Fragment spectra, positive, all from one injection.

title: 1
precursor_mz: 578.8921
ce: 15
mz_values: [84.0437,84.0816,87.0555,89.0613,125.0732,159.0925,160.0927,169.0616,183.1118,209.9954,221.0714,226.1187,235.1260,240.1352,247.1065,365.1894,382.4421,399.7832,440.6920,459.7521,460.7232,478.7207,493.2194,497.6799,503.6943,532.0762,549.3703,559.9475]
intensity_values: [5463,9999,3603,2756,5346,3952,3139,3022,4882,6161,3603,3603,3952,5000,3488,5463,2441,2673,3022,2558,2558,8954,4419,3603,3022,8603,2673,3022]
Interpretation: Formula: undetermined. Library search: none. The spectrum may be mixed. tR 4.1 min.

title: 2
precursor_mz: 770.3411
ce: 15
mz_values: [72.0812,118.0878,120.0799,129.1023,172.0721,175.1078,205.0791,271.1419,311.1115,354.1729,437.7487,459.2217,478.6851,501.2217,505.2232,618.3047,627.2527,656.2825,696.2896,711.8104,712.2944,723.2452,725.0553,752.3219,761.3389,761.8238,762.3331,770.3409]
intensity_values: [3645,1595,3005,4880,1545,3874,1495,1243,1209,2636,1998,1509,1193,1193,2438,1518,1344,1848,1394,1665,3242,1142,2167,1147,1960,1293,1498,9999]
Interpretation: Formula: undetermined. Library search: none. tR 2.4 min.

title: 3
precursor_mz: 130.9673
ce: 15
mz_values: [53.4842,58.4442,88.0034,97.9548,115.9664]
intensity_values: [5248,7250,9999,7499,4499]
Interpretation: Reads as inorganic or metal-containing ion. This scan alone may not settle the call. (p = 0.78). tR 4.8 min.

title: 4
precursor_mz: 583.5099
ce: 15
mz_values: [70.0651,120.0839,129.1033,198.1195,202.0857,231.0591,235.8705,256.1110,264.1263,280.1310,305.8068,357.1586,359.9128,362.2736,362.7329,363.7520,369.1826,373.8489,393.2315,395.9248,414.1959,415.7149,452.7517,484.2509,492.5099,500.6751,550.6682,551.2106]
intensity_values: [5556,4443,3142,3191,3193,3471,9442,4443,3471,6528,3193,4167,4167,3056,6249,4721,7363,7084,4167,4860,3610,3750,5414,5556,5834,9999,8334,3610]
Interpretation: Formula: undetermined. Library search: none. The spectrum may be mixed. tR 2.6 min.

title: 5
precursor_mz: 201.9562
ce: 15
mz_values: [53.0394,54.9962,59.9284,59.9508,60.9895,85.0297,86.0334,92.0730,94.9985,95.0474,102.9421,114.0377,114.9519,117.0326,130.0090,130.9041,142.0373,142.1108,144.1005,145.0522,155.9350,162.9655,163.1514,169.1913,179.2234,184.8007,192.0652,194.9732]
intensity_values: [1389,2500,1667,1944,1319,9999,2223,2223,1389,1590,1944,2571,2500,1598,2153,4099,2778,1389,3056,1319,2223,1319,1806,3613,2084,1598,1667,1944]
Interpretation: Formula: undetermined. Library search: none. tR 1.0 min.

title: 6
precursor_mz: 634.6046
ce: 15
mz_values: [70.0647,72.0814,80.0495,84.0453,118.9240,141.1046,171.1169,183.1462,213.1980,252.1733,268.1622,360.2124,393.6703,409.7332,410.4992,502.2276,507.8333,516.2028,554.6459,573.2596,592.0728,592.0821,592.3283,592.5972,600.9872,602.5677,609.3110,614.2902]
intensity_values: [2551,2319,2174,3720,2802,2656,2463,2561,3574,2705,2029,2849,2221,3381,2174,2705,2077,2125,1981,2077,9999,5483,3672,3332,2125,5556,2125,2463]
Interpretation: Precursor loses C2H2O to 592.5972. Formula: undetermined. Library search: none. The spectrum may be mixed. tR 6.0 min.

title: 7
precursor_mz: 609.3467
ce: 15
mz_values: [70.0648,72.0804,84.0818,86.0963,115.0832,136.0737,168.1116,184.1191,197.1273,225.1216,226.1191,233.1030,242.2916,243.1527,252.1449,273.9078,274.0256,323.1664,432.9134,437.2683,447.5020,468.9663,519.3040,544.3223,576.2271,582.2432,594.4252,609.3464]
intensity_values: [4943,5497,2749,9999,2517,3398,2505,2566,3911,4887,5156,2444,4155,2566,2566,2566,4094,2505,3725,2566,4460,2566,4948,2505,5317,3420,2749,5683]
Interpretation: Formula: undetermined. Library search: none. tR 2.3 min.

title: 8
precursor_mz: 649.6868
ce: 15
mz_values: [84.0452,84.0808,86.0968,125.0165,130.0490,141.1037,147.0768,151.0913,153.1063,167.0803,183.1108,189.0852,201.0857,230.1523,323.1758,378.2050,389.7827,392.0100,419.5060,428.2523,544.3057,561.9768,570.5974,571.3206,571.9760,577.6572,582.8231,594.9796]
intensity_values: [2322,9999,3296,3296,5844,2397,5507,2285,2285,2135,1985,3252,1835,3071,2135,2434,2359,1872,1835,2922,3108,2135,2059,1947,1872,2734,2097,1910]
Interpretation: Formula: undetermined. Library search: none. The spectrum may be mixed. tR 3.1 min.

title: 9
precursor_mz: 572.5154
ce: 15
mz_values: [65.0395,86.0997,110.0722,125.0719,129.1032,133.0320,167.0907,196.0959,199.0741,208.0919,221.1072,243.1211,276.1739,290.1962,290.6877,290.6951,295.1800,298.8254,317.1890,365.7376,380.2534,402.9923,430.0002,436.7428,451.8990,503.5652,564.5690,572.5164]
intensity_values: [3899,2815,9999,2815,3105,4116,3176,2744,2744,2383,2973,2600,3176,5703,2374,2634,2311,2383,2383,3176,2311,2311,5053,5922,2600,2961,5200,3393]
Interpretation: Formula: undetermined. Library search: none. The spectrum may be mixed. tR 5.8 min.

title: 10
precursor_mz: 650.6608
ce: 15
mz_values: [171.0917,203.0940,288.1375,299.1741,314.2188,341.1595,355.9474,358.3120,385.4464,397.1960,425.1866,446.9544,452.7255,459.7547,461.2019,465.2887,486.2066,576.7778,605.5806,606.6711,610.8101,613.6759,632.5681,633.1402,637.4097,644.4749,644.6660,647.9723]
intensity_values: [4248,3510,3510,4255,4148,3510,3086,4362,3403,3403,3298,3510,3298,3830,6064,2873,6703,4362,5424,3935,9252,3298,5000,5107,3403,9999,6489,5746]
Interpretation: Precursor loses CO2 to 606.6711. Formula: undetermined. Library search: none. The spectrum may be mixed. tR 3.3 min.

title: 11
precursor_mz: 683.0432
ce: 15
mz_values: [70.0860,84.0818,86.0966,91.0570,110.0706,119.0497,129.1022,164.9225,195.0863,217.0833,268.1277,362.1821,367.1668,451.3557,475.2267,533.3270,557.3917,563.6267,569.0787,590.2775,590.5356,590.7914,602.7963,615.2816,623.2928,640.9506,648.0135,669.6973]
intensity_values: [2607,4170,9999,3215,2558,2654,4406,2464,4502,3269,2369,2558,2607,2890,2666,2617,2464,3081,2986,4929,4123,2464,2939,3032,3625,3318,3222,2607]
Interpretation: Formula: undetermined. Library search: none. The spectrum may be mixed. tR 5.9 min.

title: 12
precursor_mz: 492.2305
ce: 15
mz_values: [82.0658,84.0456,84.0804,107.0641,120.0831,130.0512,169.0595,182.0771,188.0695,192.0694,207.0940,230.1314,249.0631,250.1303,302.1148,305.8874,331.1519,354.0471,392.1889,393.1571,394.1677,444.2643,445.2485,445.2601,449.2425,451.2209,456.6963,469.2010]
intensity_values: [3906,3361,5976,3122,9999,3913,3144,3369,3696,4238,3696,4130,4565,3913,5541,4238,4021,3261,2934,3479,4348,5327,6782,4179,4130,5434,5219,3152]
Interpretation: Formula: undetermined. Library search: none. The spectrum may be mixed. tR 2.1 min.

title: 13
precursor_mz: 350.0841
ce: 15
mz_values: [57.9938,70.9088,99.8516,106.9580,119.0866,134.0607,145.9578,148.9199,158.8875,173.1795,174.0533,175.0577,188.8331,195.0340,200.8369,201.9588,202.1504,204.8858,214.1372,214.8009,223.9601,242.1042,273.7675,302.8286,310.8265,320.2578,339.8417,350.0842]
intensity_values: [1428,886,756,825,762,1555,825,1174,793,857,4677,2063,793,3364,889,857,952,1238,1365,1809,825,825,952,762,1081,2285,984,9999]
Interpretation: Precursor loses C6H8O6 to 174.0533. Formula: undetermined. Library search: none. tR 1.8 min.

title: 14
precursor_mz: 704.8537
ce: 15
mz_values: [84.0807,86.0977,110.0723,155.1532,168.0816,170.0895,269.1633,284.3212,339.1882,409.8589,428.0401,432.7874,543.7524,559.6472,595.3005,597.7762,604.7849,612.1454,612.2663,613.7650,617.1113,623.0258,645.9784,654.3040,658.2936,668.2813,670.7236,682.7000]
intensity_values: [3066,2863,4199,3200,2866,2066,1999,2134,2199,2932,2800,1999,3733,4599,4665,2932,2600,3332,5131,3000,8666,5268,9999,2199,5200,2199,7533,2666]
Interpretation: Formula: undetermined. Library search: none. The spectrum may be mixed. tR 5.8 min.

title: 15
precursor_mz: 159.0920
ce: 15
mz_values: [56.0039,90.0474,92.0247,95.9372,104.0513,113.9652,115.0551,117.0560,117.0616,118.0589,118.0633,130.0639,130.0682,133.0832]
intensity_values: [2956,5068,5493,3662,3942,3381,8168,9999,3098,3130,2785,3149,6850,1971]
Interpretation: Composition C10H11N2+; not identified further. This scan alone may not settle the call. Much of the strong signal is not assigned to this ion. tR 2.0 min.

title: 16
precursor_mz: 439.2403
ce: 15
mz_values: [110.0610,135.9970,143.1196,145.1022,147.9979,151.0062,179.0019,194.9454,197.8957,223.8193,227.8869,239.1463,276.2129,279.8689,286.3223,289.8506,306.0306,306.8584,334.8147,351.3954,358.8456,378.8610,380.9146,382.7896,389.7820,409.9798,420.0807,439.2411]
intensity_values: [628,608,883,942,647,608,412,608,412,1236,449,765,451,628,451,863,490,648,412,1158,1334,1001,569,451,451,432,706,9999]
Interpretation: Formula: undetermined. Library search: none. tR 2.5 min.

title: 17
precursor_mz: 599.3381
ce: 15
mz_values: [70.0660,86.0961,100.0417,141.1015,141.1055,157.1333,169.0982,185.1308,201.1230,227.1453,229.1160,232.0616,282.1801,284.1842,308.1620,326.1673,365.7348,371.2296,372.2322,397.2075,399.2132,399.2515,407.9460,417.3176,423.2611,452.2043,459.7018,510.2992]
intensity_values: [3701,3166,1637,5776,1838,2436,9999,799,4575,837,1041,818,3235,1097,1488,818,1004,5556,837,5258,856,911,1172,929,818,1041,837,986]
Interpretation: Ion formula probably C27H47N6O9+. (p = 0.54). tR 3.0 min.
Peaks:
  452.2043: C21H30N3O8+ (C6H17N3O lost)
  417.3176: C19H41N6O4+ (C8H6O5 lost)
  308.1620: C15H22N3O4+
  229.1160: C5H17N4O6+
  201.1230: C9H17N2O3+
  169.0982: C8H13N2O2+
  157.1333: C8H17N2O+
  86.0961: C5H12N+
  70.0660: C4H8N+
Ranked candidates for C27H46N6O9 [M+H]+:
  CCC(C)C(NC(=O)C(C)NC(=O)C1CCCN1C(=O)C(CC(=O)O)NC(=O)C(C)N)C(=O)NC(CC(C)C)C(=O)O (in silico): 5%
  CC(C)CC(NC(=O)C(CC(=O)O)NC(=O)C(CC(=O)N1CCCC1)NC(=O)C(NC(=O)NC(C)C)C(C)C)C(=O)O: 4%
  CCC(CC)NC(=O)NC(C)C(=O)NC(CC(=O)N1CCCC1)C(=O)NC(CC(=O)O)C(=O)NC(CC(C)C)C(=O)O: 3%
  other: 88%

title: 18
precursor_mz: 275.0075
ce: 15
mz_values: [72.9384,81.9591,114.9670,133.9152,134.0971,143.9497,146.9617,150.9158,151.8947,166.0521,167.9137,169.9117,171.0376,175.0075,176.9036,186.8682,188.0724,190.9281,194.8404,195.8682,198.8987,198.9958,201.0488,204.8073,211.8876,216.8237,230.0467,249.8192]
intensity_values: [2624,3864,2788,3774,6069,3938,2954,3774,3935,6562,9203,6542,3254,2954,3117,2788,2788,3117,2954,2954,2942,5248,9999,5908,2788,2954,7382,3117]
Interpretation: Formula: undetermined. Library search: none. The spectrum may be mixed. tR 1.4 min.

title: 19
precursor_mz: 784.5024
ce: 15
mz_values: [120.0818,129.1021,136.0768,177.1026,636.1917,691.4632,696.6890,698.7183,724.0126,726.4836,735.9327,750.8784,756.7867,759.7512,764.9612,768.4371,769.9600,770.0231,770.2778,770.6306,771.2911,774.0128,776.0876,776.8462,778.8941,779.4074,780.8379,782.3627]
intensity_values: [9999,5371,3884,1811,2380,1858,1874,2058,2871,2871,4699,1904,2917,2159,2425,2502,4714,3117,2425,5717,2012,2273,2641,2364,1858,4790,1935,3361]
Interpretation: Formula: undetermined. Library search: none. The spectrum may be mixed. tR 6.0 min.

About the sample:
Instrument: Waters SYNAPT G2-S
